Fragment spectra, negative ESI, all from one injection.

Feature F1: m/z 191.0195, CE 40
59.0137 (100, C2H3O2-), 70.4197 (11), 77.5138 (12), 104.2556 (14), 112.9879 (31, C4HO4-), 184.4381 (13)
Likely formula C6H8O7 ([M-H]-, ion C6H7O7-). A better scan would help confirm this. The spectrum may be mixed. tR 5.9 min.
Chance of each structure for C6H8O7 [M-H]-: O=C1OC(C(O)CO)C(O)=C1OO, p=0.08; 5-[(1S)-1,2-dihydroxyethyl]-3,3-dihydroxyoxolane-2,4-dione, O=C1OC(C(O)CO)C(=O)C1(O)O, p=0.07; dehydroascorbate (bicyclic form), O=C1OC2C(O)COC2(O)C1(O)O, p=0.05; 5-[(1S)-1,2-dihydroxyethyl]-3,4,5-trihydroxyfuran-2-one, O=C1OC(O)(C(O)CO)C(O)=C1O, p=0.04; O=C1OC(C(O)CO)C(O)(O)C1=O (in silico), p=0.03; none of these, p=0.73

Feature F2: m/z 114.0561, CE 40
66.0349 (2, C4H4N-), 70.0301 (1, C3H4NO-), 114.0561 (100, C5H8NO2- (precursor))
Likely formula C5H9NO2 ([M-H]-, ion C5H8NO2-). tR 7.7 min.

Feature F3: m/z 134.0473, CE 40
92.0256 (2, C4H2N3-), 107.0362 (6, C4H3N4-), 134.0473 (100, C5H4N5- (precursor))
Ion formula C5H4N5-; adduct and structure open. tR 6.0 min.

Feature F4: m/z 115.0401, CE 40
71.0139 (100, C3H3O2-), 71.0503 (8, C4H7O-), 115.0400 (11, C5H7O3- (precursor))
Likely formula C5H8O3 ([M-H]-, ion C5H7O3-). The spectrum may be mixed. tR 4.7 min.
Chance of each structure for C5H8O3 [M-H]-: 4-methyloxetane-2-carboxylic acid, CC1CC(C(=O)O)O1, p=0.07; 4-hydroxy-3-methylbut-2-enoic acid, CC(=CC(=O)O)CO, p=0.05; 2-Oxopentanoic acid, CCCC(=O)C(=O)O, p=0.05; none of these, p=0.83

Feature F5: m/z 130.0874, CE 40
88.0405 (3, C3H6NO2-), 88.7354 (1), 130.0874 (100, C6H12NO2- (precursor))
Ion formula C6H12NO2-; adduct and structure open. A better scan would help confirm this. tR 2.5 min.

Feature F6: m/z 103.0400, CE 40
51.9933 (53), 58.9550 (83), 59.0136 (77, C2H3O2-), 73.0295 (71, C3H5O2-), 103.0402 (100, C4H7O3- (precursor))
Ion formula C4H7O3-; adduct and structure open. tR 5.3 min.

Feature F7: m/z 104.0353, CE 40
59.0136 (36, C2H3O2-), 60.0171 (29), 72.0091 (100, C2H2NO2-), 74.0249 (80, C2H4NO2-), 104.0351 (58, C3H6NO3- (precursor))
Tentatively SERINE, NC(CO)C(=O)O or a related isomer (C3H7NO3, [M-H]-). tR 9.2 min.
Chance of each structure for C3H7NO3 [M-H]-: SERINE, NC(CO)C(=O)O, p=0.44; none of these, p=0.56

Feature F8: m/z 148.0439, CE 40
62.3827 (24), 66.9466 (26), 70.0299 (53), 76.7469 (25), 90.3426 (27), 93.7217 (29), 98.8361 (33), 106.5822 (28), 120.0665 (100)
Ion formula C5H10NO2S-; adduct and structure open. A better scan would help confirm this. Much of the strong signal is not assigned to this ion. tR 4.9 min.

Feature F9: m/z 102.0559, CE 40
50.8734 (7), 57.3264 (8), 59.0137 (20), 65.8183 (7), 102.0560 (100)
Ion formula C4H8NO2-; adduct and structure open. A better scan would help confirm this. The spectrum may be mixed. tR 9.1 min.

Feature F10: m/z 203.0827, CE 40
59.0137 (100, C2H3O2-), 72.0092 (4, C2H2NO2-), 74.0248 (6, C2H4NO2-), 116.0504 (18, C8H6N-), 128.8922 (4), 142.0659 (5, C10H8N-), 144.8699 (6), 159.0333 (6), 203.0823 (5, C11H11N2O2- (precursor))
[M-H]- of C11H12N2O2; best candidate, uncertain: Tryptophan, NC(Cc1c[nH]c2ccccc12)C(=O)O. This spectrum alone may not be enough to confirm it. The spectrum may be mixed. tR 7.3 min.
Chance of each structure for C11H12N2O2 [M-H]-: Tryptophan, NC(Cc1c[nH]c2ccccc12)C(=O)O, p=0.53; none of these, p=0.47

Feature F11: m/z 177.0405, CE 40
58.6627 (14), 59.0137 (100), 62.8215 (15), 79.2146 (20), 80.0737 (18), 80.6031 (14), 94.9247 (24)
Likely formula C6H10O6 ([M-H]-, ion C6H9O6-). Much of the strong signal is not assigned to this ion. The spectrum may be mixed. tR 4.2 min.

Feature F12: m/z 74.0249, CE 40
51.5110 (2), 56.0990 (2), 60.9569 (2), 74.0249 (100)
Ion formula probably C2H4NO2-. May be an in-source fragment. tR 3.3 min.

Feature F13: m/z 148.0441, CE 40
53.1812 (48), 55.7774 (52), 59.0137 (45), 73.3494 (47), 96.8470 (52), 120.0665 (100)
Ion formula probably C5H10NO2S-. A better scan would help confirm this. Much of the strong signal is not assigned to this ion. tR 6.7 min.

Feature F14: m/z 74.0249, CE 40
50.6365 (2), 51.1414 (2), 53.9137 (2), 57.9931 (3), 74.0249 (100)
Ion formula C2H4NO2-; adduct and structure open. A better scan would help confirm this. tR 1.6 min.

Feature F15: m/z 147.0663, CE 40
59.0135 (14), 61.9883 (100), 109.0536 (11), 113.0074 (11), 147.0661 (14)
Ion formula C6H11O4-; adduct and structure open. Much of the strong signal is not assigned to this ion. The spectrum may be mixed. tR 2.6 min.

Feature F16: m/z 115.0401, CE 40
59.0137 (29, C2H3O2-), 71.0139 (100, C3H3O2-), 71.0502 (53, C4H7O-), 98.8611 (16), 102.0136 (15), 115.0403 (80, C5H7O3- (precursor))
Likely formula C5H8O3 ([M-H]-, ion C5H7O3-). The spectrum may be mixed. tR 9.4 min.
Chance of each structure for C5H8O3 [M-H]-: 4-methyloxetane-2-carboxylic acid, CC1CC(C(=O)O)O1, p=0.24; Hydroxyethyl acrylate, C=CC(=O)OCCO, p=0.08; 2-Oxopentanoic acid, CCCC(=O)C(=O)O, p=0.04; 4-hydroxy-2-oxopentanal, CC(O)CC(=O)C=O (in silico), p=0.03; 2-(3-methyloxiran-2-yl)acetic acid, CC1OC1CC(=O)O (in silico), p=0.03; none of these, p=0.58

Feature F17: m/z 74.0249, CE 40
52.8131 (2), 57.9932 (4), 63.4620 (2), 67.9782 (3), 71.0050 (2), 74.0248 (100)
[M-H]- of C2H5NO2; best candidate, uncertain: Acetohydroxamic acid, CC(=O)NO. tR 4.6 min.

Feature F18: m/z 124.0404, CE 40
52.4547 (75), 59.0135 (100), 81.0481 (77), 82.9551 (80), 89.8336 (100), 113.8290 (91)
Ion formula probably C6H6NO2-. Much of the strong signal is not assigned to this ion. tR 2.1 min.

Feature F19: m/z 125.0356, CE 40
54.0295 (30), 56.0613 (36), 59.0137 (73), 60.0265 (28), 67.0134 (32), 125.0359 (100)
Ion formula probably C5H5N2O2-. tR 4.8 min.

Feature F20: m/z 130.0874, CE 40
88.0407 (2, C3H6NO2-), 126.8525 (1), 130.0874 (100, C6H12NO2- (precursor))
Ion formula C6H12NO2-; adduct and structure open. A better scan would help confirm this. tR 5.9 min.

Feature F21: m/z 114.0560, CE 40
66.0349 (1, C4H4N-), 91.1196 (1), 114.0560 (100, C5H8NO2- (precursor))
Likely formula C5H9NO2 ([M-H]-, ion C5H8NO2-). A better scan would help confirm this. tR 5.0 min.
Chance of each structure for C5H9NO2 [M-H]-: norcoronamic acid, CC1CC1(N)C(=O)O, p=0.09; 3-ethyl-1-hydroxyazetidin-2-one, CCC1CN(O)C1=O, p=0.05; N-Allylglycine, C=CCNCC(=O)O, p=0.03; none of these, p=0.83

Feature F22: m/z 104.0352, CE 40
63.0150 (37), 72.0091 (100, C2H2NO2-), 74.0249 (88, C2H4NO2-), 94.4827 (48)
Likely formula C3H7NO3 ([M-H]-, ion C3H6NO3-). tR 5.5 min.
Chance of each structure for C3H7NO3 [M-H]-: SERINE, NC(CO)C(=O)O, p=0.48; 2,3-dihydroxypropanamide, NC(=O)C(O)CO, p=0.10; none of these, p=0.42

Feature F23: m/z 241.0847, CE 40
59.0137 (19, C2H3O2-), 143.1077 (100, C8H15O2-)
Ion formula probably C8H18O6P-. The spectrum may be mixed. tR 3.7 min.

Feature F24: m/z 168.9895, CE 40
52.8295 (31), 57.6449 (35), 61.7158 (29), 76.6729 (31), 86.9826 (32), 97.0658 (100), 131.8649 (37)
Reads as inorganic or metal-containing ion. A better scan would help confirm this. tR 2.8 min.

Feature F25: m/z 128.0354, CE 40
52.5015 (13), 57.2762 (11), 57.3629 (10), 58.0296 (21, C2H4NO-), 88.0406 (100), 103.5844 (14)
Ion formula C5H6NO3-; adduct and structure open. tR 7.7 min.

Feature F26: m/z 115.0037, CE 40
59.0137 (33, C2H3O2-), 71.0141 (100, C3H3O2-), 71.0505 (51)
Tentatively Fumaric acid, O=C(O)C=CC(=O)O or a related isomer (C4H4O4, [M-H]-). The spectrum may be mixed. tR 1.7 min.
Chance of each structure for C4H4O4 [M-H]-: Fumaric acid, O=C(O)C=CC(=O)O, p=0.33; none of these, p=0.67

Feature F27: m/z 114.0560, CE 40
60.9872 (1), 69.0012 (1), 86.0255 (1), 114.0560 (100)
Ion formula C5H8NO2-; adduct and structure open. A better scan would help confirm this. tR 5.8 min.

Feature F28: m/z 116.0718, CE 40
58.0681 (1), 70.9113 (1), 73.0298 (2, C3H5O2-), 74.0249 (5, C2H4NO2-), 98.0248 (1), 104.1422 (1), 116.0717 (100, C5H10NO2- (precursor))
Ion formula C5H10NO2-; adduct and structure open. A better scan would help confirm this. tR 8.4 min.

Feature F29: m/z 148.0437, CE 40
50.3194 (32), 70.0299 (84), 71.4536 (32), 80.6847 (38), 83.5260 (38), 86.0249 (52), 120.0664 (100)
Ion formula C5H10NO2S-; adduct and structure open. Much of the strong signal is not assigned to this ion. tR 1.9 min.

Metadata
Organism: Homo sapiens
MS platform: Thermo Q Exactive Plus Orbitrap
Material: tumor-infiltrating myeloid cells
Clinical group: glioblastoma
Sample: treatment: Tumor; chromatography: HILIC; Water''s Xbridge amide (100 x 3mm, 3.5 um)
Dataset: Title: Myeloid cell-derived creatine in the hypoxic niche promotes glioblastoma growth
